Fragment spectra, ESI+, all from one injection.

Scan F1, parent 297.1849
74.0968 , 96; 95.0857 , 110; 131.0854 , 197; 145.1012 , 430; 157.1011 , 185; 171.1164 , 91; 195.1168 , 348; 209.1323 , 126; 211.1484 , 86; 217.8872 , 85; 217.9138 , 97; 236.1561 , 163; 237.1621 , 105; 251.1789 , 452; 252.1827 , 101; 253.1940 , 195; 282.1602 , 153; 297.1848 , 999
Main product ions: 209.1323 C16H17+, 195.1168 C15H15+, 157.1011 C12H13+, 145.1012 C11H13+, 131.0854 C10H11+, 95.0857 C7H11+. The ion is C20H25O2+. Class: Prenol lipids. tR 5.5 min.

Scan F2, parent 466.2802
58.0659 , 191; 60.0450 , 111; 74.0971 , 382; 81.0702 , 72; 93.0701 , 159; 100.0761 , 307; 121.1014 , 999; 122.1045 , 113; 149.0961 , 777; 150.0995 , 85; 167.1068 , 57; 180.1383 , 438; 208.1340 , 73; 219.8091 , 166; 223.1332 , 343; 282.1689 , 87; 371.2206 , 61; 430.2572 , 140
Best ion formula, uncertain: C25H40NO7+. Another ion of the same compound would help confirm this. tR 5.5 min.

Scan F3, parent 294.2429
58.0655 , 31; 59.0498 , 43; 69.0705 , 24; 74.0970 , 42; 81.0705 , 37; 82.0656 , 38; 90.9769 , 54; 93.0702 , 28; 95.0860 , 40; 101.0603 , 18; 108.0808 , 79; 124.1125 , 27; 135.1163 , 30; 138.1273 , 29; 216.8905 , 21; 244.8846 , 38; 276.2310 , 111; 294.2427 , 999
Assigned ions: 108.0808 C7H10N+, 59.0498 C3H7O+. Best ion formula, uncertain: C18H32NO2+. tR 5.5 min.

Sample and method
Source given for the study: environmental samples
MS platform: Q Exactive HF
Preparation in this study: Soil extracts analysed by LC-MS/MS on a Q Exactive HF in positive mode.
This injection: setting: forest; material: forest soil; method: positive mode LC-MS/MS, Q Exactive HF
Dataset: Tuebingen Forest Soil Meta-Metabolome
